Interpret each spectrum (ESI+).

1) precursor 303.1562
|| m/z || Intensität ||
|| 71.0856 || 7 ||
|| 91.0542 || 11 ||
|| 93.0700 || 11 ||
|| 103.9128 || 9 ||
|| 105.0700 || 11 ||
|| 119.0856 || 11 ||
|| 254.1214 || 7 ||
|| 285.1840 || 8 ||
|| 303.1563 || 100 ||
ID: Ion formula probably C16H24NaO4+. RT 5.5 min.
Fragment ions: m/z 71.0856 C5H11+ | m/z 91.0542 C7H7+ | m/z 93.0700 C7H9+ | m/z 105.0700 C8H9+ | m/z 119.0856 C9H11+ | m/z 303.1563 precursor

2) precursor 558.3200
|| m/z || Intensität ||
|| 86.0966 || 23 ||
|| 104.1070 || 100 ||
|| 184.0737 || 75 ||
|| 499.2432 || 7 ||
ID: Tentatively the lipid LPC 20:5;O (C28H48NO8P, [M+H]+). RT 5.6 min.
Fragment ions: m/z 86.0966 C5H12N+ | m/z 104.1070 C5H14NO+ | m/z 184.0737 C5H15NO4P+

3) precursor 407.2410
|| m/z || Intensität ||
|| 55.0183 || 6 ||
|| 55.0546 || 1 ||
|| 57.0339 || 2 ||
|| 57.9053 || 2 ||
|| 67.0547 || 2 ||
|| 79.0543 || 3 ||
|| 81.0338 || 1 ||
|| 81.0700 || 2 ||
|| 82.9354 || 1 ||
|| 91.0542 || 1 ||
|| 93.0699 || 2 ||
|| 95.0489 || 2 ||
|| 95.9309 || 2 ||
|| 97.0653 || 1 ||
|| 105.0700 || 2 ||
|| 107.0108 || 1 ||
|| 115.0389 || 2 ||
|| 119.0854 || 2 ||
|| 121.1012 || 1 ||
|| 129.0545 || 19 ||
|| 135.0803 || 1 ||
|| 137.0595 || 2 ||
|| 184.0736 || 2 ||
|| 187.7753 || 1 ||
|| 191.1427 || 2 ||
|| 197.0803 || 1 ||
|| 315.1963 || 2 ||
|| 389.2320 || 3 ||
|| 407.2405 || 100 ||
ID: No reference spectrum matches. Tentative formulas, best first: C23H35O6+ 0.71; C21H36NaO6+ 0.10. If C23H35O6+: fragment formulas: 389.2320 C23H33O5+, 315.1963 C20H27O3+, 197.0803 C10H13O4+, 191.1427 C13H19O+, 137.0595 C8H9O2+, 135.0803 C9H11O+, 129.0545 C6H9O3+, 121.1012 C9H13+, 119.0854 C9H11+, 115.0389 C5H7O3+, 105.0700 C8H9+, 97.0653 C6H9O+, 95.0489 C6H7O+, 93.0699 C7H9+, 91.0542 C7H7+, 81.0700 C6H9+, 81.0338 C5H5O+, 79.0543 C6H7+, 67.0547 C5H7+, 57.0339 C3H5O+, 55.0546 C4H7+, 55.0183 C3H3O+. Precursor loses H2O to 389.2320. RT 5.6 min.

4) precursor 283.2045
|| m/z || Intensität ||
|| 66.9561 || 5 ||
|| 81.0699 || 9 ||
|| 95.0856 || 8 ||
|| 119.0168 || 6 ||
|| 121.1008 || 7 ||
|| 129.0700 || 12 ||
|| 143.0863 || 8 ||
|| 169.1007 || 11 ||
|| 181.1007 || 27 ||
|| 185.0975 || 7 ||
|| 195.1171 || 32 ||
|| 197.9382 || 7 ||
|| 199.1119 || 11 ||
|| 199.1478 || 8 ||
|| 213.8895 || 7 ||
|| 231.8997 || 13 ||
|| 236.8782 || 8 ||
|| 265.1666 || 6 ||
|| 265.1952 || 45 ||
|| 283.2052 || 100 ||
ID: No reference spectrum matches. Tentative formulas, best first: C20H27O+ 0.88. If C20H27O+: peaks explained: 265.1952 C20H25+, 199.1478 C15H19+, 199.1119 C14H15O+, 195.1171 C15H15+, 181.1007 C14H13+, 169.1007 C13H13+, 143.0863 C11H11+, 129.0700 C10H9+, 121.1008 C9H13+, 95.0856 C7H11+, 81.0699 C6H9+. Precursor loses H2O to 265.1952. RT 5.6 min.

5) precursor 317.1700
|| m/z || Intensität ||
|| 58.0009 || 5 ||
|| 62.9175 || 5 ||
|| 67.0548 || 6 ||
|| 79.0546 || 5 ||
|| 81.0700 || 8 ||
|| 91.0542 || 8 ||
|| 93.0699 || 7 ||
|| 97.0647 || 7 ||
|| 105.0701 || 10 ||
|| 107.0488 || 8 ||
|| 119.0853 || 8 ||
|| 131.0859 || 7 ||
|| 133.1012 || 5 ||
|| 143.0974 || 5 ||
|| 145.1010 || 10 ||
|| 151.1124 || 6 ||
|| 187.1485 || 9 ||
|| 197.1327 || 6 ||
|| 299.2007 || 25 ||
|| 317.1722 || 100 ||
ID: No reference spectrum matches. No formula scored well. Small ions: 151.1124 C10H15O+, 145.1010 C11H13+, 133.1012 C10H13+, 131.0859 C10H11+, 119.0853 C9H11+, 105.0701 C8H9+, 97.0647 C6H9O+, 93.0699 C7H9+, 91.0542 C7H7+, 81.0700 C6H9+, 79.0546 C6H7+, 67.0548 C5H7+. RT 5.3 min.

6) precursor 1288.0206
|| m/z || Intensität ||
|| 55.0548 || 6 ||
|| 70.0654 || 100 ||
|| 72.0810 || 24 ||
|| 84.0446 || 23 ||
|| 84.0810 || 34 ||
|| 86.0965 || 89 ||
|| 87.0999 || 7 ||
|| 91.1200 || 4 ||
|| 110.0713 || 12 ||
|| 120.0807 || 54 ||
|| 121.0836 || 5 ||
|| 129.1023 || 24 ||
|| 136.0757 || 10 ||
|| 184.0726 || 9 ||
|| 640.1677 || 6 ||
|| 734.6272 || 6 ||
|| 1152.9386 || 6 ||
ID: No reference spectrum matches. No formula scored well. Small ions: 136.0757 C8H10NO+, 129.1023 C6H13N2O+, 120.0807 C8H10N+, 110.0713 C5H8N3+, 86.0965 C5H12N+, 84.0810 C5H10N+, 84.0446 C4H6NO+, 72.0810 C4H10N+, 70.0654 C4H8N+, 55.0548 C4H7+. RT 5.0 min.

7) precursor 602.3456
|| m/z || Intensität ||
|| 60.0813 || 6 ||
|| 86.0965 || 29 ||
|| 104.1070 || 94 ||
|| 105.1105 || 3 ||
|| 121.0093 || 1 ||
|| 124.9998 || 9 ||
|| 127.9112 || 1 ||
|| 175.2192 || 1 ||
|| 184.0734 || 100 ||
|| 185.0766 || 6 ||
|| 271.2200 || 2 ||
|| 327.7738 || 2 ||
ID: Likely the lipid PC 22:4;O (C30H52NO9P, [M+H]+). RT 5.0 min.
Fragment ions: m/z 60.0813 C3H10N+ | m/z 86.0965 C5H12N+ | m/z 104.1070 C5H14NO+ | m/z 124.9998 C2H6O4P+ | m/z 184.0734 C5H15NO4P+

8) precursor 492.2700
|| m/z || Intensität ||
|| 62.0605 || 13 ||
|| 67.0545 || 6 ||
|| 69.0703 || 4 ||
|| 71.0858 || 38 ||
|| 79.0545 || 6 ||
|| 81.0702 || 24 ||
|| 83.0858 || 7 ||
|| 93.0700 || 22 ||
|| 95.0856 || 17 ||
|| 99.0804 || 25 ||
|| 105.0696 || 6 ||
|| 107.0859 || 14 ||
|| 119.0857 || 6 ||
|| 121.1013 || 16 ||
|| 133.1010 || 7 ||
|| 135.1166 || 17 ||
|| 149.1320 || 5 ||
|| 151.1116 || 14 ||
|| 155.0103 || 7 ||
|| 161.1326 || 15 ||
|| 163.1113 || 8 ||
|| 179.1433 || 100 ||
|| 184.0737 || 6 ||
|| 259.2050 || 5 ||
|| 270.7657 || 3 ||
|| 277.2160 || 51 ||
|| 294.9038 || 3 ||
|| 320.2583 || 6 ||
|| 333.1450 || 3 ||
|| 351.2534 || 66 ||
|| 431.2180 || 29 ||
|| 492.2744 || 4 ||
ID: Ion formula probably C23H43NO8P+. RT 5.0 min.
Fragment ions: m/z 62.0605 C2H8NO+ | m/z 67.0545 C5H7+ | m/z 71.0858 C5H11+ | m/z 79.0545 C6H7+ | m/z 81.0702 C6H9+ | m/z 83.0858 C6H11+ | m/z 93.0700 C7H9+ | m/z 95.0856 C7H11+ | m/z 99.0804 C6H11O+ | m/z 105.0696 C8H9+ | m/z 107.0859 C8H11+ | m/z 119.0857 C9H11+ | m/z 121.1013 C9H13+ | m/z 133.1010 C10H13+ | m/z 135.1166 C10H15+ | m/z 149.1320 C11H17+ | m/z 151.1116 C10H15O+ | m/z 155.0103 C3H8O5P+ | m/z 161.1326 C12H17+ | m/z 163.1113 C11H15O+ | m/z 179.1433 C12H19O+ | m/z 184.0737 C5H15NO4P+ | m/z 259.2050 C18H27O+ | m/z 277.2160 C18H29O2+ | m/z 320.2583 C20H34NO2+ | m/z 351.2534 C21H35O4+ | m/z 431.2180 C21H36O7P+ | m/z 492.2744 precursor

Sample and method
Source: Mus musculus
Acquired on: Q Exactive
Preparation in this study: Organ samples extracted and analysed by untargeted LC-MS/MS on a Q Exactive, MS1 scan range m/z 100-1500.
Sample metadata: material: heart; sex: female
Dataset: ABX 3D Mouse Plates 22-28
Repository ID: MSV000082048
